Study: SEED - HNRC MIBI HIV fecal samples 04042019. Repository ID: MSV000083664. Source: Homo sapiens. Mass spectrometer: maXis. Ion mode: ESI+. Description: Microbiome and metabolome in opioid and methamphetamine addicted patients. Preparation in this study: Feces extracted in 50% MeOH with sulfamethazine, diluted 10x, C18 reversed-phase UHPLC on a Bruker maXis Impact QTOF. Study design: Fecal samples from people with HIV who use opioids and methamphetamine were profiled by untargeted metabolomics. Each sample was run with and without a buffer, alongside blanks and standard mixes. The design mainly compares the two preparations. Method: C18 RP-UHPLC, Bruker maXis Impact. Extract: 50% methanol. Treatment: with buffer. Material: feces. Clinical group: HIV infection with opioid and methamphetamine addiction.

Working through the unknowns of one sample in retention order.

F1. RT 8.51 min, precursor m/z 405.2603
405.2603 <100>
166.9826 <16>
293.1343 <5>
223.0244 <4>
Ion formula probably C22H38NaO5+.

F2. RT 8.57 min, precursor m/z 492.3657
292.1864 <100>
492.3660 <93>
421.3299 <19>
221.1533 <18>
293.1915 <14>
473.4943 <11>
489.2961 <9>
Composition C27H51NNaO5+; not identified further. Another ion of the same compound would help confirm this.

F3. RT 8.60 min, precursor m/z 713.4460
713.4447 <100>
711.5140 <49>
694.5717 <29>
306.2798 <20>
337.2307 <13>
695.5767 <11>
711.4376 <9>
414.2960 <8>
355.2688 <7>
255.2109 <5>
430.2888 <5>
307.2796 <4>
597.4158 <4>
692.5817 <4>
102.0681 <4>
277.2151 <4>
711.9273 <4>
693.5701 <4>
Ion formula probably C36H66NaO12+. Another ion of the same compound would help confirm this.

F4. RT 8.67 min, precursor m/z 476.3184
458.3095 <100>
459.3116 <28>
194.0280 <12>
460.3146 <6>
Ion formula probably C28H46NO3S+. (p = 0.53).
Annotated peaks: m/z 458.3095 C28H44NO2S+ (loss of H2O) | m/z 194.0280 C9H8NO2S+

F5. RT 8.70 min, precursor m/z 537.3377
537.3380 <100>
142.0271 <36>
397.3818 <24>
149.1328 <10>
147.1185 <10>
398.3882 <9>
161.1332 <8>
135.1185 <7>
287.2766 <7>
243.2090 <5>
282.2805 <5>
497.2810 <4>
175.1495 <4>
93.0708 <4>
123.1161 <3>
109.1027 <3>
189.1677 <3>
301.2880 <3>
Low-mass fragments fit 161.1332 C12H17+, 149.1328 C11H17+, 93.0708 C7H9+.

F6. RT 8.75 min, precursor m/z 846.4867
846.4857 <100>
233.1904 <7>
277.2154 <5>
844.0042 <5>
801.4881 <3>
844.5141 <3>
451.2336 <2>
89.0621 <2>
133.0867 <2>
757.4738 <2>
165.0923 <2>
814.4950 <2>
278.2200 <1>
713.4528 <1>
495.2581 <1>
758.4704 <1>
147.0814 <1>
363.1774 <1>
Low-mass fragments fit 165.0923 C10H13O2+, 133.0867 C6H13O3+. Commonly read as 133.0867 (polyethylene glycol unit), though other structures fit.

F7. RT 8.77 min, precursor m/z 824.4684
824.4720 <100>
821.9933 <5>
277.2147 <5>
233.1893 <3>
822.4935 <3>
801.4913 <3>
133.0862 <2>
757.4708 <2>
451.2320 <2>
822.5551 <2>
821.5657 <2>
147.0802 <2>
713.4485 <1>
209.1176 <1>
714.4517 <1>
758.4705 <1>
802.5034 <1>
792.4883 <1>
No annotation.

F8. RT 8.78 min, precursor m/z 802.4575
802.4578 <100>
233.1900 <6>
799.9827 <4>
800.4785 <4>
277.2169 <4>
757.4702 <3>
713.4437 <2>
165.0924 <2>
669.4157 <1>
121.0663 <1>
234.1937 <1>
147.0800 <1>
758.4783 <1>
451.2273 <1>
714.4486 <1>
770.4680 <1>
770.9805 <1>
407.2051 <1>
Low-mass fragments fit 165.0924 C10H13O2+.

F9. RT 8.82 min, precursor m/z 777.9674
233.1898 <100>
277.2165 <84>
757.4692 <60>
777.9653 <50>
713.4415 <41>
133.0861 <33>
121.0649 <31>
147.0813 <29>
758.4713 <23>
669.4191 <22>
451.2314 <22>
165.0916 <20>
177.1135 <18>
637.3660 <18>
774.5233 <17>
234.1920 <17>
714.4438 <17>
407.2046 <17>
Unknown.

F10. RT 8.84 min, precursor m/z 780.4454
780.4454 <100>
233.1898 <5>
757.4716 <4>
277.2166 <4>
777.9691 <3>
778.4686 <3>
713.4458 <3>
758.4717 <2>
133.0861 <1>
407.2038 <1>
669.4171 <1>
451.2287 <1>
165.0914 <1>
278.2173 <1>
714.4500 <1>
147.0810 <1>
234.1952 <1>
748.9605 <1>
No confident match or formula.

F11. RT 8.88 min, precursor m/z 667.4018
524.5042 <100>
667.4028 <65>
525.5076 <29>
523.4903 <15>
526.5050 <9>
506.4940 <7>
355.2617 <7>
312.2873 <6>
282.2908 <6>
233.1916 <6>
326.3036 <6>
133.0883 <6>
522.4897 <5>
Ion formula probably C34H60NaO11+. Another ion of the same compound would help confirm this. Much of the strong signal is not assigned to this ion.

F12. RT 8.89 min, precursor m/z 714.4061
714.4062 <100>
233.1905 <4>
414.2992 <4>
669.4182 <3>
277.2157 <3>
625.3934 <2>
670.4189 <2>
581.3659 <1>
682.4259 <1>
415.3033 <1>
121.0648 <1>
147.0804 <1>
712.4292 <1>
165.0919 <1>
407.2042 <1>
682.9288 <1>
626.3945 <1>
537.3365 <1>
No confident match or formula.

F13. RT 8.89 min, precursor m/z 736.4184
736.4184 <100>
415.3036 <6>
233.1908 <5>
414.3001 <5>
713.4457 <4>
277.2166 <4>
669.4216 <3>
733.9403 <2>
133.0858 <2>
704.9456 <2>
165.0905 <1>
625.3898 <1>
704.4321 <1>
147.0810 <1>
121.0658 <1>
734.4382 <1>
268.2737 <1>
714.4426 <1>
Low-mass fragments fit 121.0658 C8H9O+.

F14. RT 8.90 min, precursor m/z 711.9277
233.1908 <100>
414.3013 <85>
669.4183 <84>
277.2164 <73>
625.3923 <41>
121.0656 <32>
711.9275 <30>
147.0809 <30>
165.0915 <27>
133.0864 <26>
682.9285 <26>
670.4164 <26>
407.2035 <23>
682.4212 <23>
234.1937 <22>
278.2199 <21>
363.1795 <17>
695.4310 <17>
Low-mass fragments fit 133.0864 C6H13O3+, 121.0656 C8H9O+. Commonly read as 133.0864 (polyethylene glycol unit), though other structures fit.

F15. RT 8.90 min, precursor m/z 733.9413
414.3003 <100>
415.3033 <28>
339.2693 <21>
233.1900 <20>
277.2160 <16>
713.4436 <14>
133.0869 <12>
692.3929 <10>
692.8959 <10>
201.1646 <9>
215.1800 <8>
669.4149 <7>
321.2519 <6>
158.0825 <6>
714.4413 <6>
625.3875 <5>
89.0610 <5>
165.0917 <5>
Low-mass fragments fit 158.0825 C7H12NO3+, 133.0869 C6H13O3+.
